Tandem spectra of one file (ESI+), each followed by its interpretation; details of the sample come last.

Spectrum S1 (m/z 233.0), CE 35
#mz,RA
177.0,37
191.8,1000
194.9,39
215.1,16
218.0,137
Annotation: Likely inorganic or metal-containing ion. RT 612 s.

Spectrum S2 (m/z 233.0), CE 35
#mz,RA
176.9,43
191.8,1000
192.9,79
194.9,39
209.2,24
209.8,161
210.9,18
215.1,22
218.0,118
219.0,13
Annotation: Likely inorganic or metal-containing ion. This scan alone may not settle the call. RT 616 s.

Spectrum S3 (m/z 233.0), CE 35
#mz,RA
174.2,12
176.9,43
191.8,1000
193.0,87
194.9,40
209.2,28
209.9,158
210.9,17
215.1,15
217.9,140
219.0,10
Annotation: Likely inorganic or metal-containing ion. This scan alone may not settle the call. RT 629 s.

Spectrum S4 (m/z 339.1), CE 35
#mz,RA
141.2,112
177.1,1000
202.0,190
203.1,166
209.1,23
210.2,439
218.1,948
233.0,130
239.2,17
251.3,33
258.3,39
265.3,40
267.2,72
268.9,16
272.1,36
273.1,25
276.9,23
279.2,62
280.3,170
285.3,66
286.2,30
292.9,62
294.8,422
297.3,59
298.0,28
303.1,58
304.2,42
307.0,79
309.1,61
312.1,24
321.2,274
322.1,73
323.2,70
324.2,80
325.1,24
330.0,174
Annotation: Ion formula C12H19O11+; adduct and structure open. This scan alone may not settle the call. RT 598 s.

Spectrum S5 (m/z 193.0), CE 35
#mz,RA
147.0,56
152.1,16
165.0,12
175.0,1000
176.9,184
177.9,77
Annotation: Likely inorganic or metal-containing ion. RT 609 s.

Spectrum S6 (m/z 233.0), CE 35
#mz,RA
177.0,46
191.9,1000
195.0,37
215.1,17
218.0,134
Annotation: Likely inorganic or metal-containing ion. RT 602 s.

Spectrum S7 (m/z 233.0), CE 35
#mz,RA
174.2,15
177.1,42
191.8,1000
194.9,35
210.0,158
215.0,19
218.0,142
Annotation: Likely inorganic or metal-containing ion. This scan alone may not settle the call. RT 610 s.

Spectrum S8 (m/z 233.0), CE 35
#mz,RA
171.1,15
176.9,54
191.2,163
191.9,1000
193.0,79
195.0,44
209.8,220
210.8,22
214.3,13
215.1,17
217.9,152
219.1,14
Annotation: Likely inorganic or metal-containing ion. RT 624 s.

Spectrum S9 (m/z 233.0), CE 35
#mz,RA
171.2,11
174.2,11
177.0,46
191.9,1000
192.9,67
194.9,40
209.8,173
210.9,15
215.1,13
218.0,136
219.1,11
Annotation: Likely inorganic or metal-containing ion. RT 622 s.

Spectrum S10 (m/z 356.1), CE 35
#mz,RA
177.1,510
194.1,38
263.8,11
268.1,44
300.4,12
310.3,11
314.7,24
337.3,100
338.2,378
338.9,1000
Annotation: Ion formula C12H22NO11+; adduct and structure open. This ion alone may not settle the call. RT 600 s.

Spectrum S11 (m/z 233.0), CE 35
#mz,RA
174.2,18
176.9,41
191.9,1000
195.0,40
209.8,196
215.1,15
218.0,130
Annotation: Likely inorganic or metal-containing ion. This scan alone may not settle the call. RT 614 s.

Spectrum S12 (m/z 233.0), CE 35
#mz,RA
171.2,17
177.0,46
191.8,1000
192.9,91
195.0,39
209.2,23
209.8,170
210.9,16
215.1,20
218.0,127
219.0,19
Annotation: Likely inorganic or metal-containing ion. This scan alone may not settle the call. RT 619 s.

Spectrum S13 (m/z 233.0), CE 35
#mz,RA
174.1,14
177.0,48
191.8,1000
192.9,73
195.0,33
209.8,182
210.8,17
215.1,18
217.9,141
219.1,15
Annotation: Likely inorganic or metal-containing ion. This scan alone may not settle the call. RT 627 s.

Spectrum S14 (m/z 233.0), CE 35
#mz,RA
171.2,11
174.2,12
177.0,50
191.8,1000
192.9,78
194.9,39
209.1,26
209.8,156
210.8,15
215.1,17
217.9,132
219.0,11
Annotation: Likely inorganic or metal-containing ion. RT 632 s.

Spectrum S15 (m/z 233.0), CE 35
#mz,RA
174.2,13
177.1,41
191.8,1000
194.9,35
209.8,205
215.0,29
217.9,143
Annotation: Likely inorganic or metal-containing ion. RT 605 s.

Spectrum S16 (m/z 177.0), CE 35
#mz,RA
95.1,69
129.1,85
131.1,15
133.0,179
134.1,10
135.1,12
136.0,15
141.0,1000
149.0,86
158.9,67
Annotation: Best ion formula, uncertain: C6H9O6+. This scan alone may not settle the call. RT 597 s.

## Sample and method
Listed for the study as a whole: Physcomitrium patens, blank sample
Instrument: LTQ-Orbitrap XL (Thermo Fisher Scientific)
Sample metadata: treatment: 18O treatment; strain: Gransden; organism: Physcomitrium patens; tissue: gametophore
Project: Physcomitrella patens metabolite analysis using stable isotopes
